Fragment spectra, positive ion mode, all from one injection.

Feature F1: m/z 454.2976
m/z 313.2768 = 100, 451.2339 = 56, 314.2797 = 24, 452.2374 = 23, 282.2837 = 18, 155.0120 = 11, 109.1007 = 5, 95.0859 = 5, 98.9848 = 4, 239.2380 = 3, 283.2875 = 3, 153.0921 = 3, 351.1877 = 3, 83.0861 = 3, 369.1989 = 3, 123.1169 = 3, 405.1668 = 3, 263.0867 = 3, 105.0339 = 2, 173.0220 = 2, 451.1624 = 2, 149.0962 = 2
Tentative composition C21H45NO7P+. A better scan would help confirm this. RT 385 s.

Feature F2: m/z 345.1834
m/z 345.1840 = 100 [C15H31NaO5P+ precursor], 289.1201 = 51 [C11H23NaO5P+ (C4H8 lost)], 105.0342 = 21 [C7H5O+], 163.0759 = 17 [C10H11O2+], 233.0570 = 11 [C7H15NaO5P+], 215.0459 = 8 [C7H13NaO4P+], 291.0993 = 4, 290.1223 = 3, 235.0363 = 3, 95.0511 = 2 [C6H7O+], 107.0867 = 2 [C8H11+], 109.1009 = 2, 164.0807 = 2, 95.0856 = 2, 121.0988 = 2, 158.9816 = 1, 179.0699 = 1, 228.9789 = 1, 105.0702 = 1, 149.1331 = 1, 192.9573 = 1, 98.9763 = 1
Tentative composition C15H31NaO5P+. This ion alone may not settle the call. Confidence 0.62. RT 387 s.

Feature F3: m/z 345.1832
m/z 105.0336 = 100 [C7H5O+], 163.0764 = 58 [C10H11O2+], 345.1848 = 51, 291.0985 = 29, 155.0684 = 15, 289.1186 = 14 [C11H23NaO5P+ (C4H8 lost)], 235.0354 = 14, 233.0641 = 9, 164.0794 = 8, 231.0539 = 8, 95.0496 = 7 [C6H7O+], 215.0449 = 7 [C7H13NaO4P+], 81.0690 = 7, 343.1816 = 7, 217.0737 = 6, 145.1012 = 6 [C11H13+], 109.1022 = 6 [C8H13+], 95.0858 = 5 [C7H11+], 263.0803 = 5, 177.1312 = 5, 343.2339 = 5, 147.1209 = 5
[M+Na]+ of C15H31O5P; best candidate, uncertain: butyl 3-dibutoxyphosphorylpropanoate, CCCCOC(=O)CCP(=O)(OCCCC)OCCCC. This ion alone may not settle the call. Confidence 0.52. RT 389 s.

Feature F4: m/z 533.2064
m/z 503.1427 = 100, 105.0339 = 92, 163.0764 = 82, 362.1310 = 74, 531.3635 = 55, 504.1448 = 34, 531.2991 = 23, 399.1149 = 12, 363.1367 = 12, 521.1534 = 12, 106.0377 = 11, 215.0231 = 9, 197.0141 = 9, 164.0799 = 8, 505.1490 = 7, 530.3564 = 7, 530.3143 = 7, 227.1277 = 7, 213.1121 = 6, 359.0840 = 6, 261.1129 = 6, 125.0971 = 5 [C8H13O+]
Tentative composition C26H26FN8O4+. This spectrum alone may not be enough to confirm it. Confidence 0.52. RT 393 s.
Possible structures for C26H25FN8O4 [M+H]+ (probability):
C#CCN(Cc1cc2c(=O)[nH]c(C)nc2cc1C)c1ccc(C(=O)NC(CCc2nn[nH]n2)C(=O)O)c(F)c1: 0.36
something else: 0.64

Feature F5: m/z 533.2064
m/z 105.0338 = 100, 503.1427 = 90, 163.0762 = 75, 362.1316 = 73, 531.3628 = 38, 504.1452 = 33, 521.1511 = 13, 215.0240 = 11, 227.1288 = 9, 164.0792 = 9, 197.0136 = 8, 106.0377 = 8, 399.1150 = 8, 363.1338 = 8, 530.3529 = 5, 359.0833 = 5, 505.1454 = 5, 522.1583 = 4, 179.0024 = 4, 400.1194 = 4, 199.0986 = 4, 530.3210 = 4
Tentative composition C26H26FN8O4+. This spectrum alone may not be enough to confirm it. Confidence 0.58. RT 396 s.
Possible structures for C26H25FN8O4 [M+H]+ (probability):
C#CCN(Cc1cc2c(=O)[nH]c(C)nc2cc1C)c1ccc(C(=O)NC(CCc2nn[nH]n2)C(=O)O)c(F)c1: 0.43
something else: 0.57

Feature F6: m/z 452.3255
m/z 155.0709 = 100 [C8H11O3+], 163.1345 = 46 [C8H19O3+], 145.1233 = 34 [C8H17O2+], 317.1967 = 27, 331.1539 = 26, 157.0870 = 24 [C8H13O3+], 217.1089 = 20 [C10H17O5+], 449.2604 = 19, 89.0603 = 18 [C4H9O2+], 173.0818 = 17 [C8H13O4+], 449.2881 = 16, 111.0449 = 14 [C6H7O2+], 255.1622 = 13, 156.0753 = 11, 450.2579 = 10, 261.1354 = 10, 450.2946 = 9, 105.0331 = 8 [C7H5O+], 101.0970 = 8 [C6H13O+], 163.0751 = 7 [C10H11O2+], 313.1643 = 6, 318.2032 = 6
[M+NH4]+ of C22H42O8; best candidate, uncertain: Bis[2-(2-butoxyethoxy)ethyl] hexandioate, CCCCOCCOCCOC(=O)CCCCC(=O)OCCOCCOCCCC. A better scan would help confirm this. Confidence 0.53. RT 399 s.
Possible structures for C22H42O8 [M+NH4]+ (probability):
Bis[2-(2-butoxyethoxy)ethyl] hexandioate, CCCCOCCOCCOC(=O)CCCCC(=O)OCCOCCOCCCC: 0.53
bis[2-[2-(2-methylpropoxy)ethoxy]ethyl] hexanedioate, CC(C)COCCOCCOC(=O)CCCCC(=O)OCCOCCOCC(C)C: 0.04
something else: 0.43

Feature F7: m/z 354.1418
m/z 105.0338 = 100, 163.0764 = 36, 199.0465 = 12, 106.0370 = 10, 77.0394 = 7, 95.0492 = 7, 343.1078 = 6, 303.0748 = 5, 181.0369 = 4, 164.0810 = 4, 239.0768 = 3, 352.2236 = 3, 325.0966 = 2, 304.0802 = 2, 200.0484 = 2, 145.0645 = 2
No confident match or formula. RT 403 s.

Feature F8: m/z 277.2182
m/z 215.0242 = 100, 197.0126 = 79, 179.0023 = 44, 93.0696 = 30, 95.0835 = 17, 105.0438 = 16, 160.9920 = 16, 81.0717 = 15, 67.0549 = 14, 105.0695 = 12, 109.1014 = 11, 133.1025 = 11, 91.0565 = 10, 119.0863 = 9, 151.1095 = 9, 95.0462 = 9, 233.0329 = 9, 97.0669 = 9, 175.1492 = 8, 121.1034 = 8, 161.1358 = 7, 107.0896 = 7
Tentative composition C18H29O2+. Much of the strong signal is not assigned to this ion. RT 406 s.

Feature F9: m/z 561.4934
m/z 561.4938 = 100 [C36H65O4+ precursor], 133.0869 = 29, 89.0602 = 20, 451.2346 = 20, 559.3861 = 19, 407.2069 = 18, 247.2081 = 16 [C17H27O+], 177.1135 = 15, 121.0651 = 15 [C8H9O+], 495.2605 = 14, 543.4825 = 13 [C36H63O3+ (H2O lost)], 307.2655 = 10 [C20H35O2+], 419.3926 = 10 [C28H51O2+], 144.0779 = 9, 363.1816 = 9, 291.2338 = 8 [C19H31O2+], 449.3662 = 8 [C28H49O4+], 463.3824 = 8 [C29H51O4+ (C7H14 lost)], 95.0862 = 8 [C7H11+], 147.0809 = 7 [C10H11O+], 321.2817 = 7 [C21H37O2+], 544.4866 = 7
Tentative composition C36H65O4+. A better scan would help confirm this. Confidence 0.72. RT 411 s.

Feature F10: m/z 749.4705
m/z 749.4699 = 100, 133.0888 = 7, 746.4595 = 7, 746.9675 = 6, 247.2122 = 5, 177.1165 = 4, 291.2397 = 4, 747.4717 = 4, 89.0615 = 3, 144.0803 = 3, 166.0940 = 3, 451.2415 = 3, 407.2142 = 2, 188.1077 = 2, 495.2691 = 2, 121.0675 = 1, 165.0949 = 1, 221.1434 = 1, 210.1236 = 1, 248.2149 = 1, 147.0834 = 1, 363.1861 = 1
By mass alone: 89.0615 C4H9O2+. Possible markers: 89.0615 (polyethylene glycol unit). RT 414 s.

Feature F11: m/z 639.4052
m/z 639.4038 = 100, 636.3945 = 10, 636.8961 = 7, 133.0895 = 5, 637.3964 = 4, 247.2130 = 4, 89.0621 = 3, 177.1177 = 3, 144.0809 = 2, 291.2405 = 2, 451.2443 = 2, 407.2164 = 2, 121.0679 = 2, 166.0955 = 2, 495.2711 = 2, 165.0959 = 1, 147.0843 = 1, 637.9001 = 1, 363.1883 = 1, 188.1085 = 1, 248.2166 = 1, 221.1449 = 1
Tentative composition C33H60NaO10+. This ion alone may not settle the call. RT 415 s.

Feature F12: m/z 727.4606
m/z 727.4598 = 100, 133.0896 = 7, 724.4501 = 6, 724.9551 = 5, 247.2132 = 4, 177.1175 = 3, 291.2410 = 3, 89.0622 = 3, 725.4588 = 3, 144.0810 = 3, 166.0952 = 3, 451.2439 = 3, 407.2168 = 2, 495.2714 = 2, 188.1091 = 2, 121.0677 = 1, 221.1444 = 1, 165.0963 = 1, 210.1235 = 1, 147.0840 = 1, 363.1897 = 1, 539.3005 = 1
Tentative composition C37H68NaO12+. This ion alone may not settle the call. RT 416 s.

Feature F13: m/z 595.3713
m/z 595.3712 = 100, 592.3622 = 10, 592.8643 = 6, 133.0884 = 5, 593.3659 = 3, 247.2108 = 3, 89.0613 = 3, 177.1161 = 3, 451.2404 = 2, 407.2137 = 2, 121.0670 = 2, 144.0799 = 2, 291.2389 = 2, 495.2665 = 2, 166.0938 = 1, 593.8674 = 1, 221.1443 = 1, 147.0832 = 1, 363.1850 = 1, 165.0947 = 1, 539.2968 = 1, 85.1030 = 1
By mass alone: 89.0613 C4H9O2+, 85.1030 C6H13+. Possible markers: 89.0613 (polyethylene glycol unit). RT 419 s.

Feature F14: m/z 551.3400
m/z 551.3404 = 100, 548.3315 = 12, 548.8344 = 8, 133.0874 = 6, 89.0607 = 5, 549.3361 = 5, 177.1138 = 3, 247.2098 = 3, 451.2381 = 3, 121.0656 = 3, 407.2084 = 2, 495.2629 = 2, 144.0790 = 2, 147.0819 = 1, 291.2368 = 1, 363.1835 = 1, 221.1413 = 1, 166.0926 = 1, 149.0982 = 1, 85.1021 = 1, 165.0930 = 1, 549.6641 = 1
By mass alone: 89.0607 C4H9O2+, 85.1021 C6H13+. Possible markers: 89.0607 (polyethylene glycol unit). RT 421 s.

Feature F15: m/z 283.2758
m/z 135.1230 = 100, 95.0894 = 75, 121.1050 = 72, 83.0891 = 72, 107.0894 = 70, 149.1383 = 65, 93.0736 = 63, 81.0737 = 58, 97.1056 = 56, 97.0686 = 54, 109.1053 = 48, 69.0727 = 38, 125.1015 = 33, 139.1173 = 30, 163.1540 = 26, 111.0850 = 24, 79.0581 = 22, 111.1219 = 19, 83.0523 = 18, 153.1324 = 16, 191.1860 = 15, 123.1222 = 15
Unknown. RT 428 s.

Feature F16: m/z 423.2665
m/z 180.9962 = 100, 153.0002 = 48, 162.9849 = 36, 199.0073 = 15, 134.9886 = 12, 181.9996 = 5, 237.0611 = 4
Formula candidates: C23H39N2O3S+, score 0.11. RT 446 s.

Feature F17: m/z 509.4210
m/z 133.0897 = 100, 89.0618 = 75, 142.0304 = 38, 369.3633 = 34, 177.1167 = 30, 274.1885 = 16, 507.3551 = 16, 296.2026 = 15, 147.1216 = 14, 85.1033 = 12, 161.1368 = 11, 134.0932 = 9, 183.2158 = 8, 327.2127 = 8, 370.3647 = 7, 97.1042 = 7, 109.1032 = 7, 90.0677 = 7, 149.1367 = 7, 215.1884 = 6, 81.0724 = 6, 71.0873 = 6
By mass alone: 109.1032 C8H13+, 89.0618 C4H9O2+, 71.0873 C5H11+. Possible markers: 89.0618 (polyethylene glycol unit). RT 456 s.

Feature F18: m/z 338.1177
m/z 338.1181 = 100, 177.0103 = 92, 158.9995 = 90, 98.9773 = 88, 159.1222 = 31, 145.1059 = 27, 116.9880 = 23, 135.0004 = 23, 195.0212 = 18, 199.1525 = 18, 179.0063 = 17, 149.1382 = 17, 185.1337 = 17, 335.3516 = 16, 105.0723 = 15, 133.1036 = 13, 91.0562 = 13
Formula candidates: C15H20N3O4S+, score 0.51. If right, neutral C15H19N3O4S, [M+H]+. If C15H20N3O4S+: peaks explained: 195.0212 C8H7N2O2S+, 185.1337 C14H17+, 177.0103 C8H5N2OS+, 105.0723 C5H13S+. RT 464 s.

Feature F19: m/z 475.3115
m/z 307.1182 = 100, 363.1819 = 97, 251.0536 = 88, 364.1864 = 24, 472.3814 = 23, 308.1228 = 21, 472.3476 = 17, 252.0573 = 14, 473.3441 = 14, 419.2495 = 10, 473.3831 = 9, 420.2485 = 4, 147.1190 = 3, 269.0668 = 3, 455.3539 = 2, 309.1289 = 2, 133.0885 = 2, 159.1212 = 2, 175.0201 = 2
Tentative composition C34H39N2+. Much of the strong signal is not assigned to this ion. RT 466 s.

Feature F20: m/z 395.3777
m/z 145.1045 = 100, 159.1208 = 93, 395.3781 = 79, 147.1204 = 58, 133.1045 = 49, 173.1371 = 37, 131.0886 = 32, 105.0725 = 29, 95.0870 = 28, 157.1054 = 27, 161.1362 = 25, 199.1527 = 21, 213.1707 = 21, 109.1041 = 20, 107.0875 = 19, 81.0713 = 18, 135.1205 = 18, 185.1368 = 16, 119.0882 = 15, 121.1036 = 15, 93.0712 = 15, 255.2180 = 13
By mass alone: 107.0875 C8H11+, 95.0870 C7H11+, 93.0712 C7H9+, 81.0713 C6H9+. RT 467 s.

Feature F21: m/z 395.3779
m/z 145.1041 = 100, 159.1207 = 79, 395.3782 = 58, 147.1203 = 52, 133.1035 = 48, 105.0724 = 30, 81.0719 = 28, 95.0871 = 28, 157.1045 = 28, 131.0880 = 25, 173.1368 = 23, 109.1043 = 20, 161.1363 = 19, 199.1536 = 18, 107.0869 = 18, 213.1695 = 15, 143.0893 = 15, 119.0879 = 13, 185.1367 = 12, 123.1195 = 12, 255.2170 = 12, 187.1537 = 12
By mass alone: 107.0869 C8H11+, 95.0871 C7H11+, 81.0719 C6H9+. RT 470 s.

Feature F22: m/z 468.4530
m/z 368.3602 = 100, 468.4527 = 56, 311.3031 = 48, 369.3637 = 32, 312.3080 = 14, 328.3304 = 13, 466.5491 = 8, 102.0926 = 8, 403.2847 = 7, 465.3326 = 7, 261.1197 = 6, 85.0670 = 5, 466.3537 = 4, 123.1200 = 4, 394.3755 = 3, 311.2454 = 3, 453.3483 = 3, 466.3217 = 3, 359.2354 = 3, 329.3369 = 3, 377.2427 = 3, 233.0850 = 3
Formula candidates: C28H58N3O2+, score 0.36. RT 487 s.

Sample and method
Species: Homo sapiens
MS platform: impact
Study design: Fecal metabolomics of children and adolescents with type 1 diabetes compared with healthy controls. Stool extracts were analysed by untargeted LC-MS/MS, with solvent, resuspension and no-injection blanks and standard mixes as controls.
Clinical group: healthy
Method: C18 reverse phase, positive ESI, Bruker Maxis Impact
Material: feces
Extract: methanol-water (1:1)
Title: SEED Grants - - Fecal
Tags: GNPS, SEED Grants, Metabolomics, Fecal
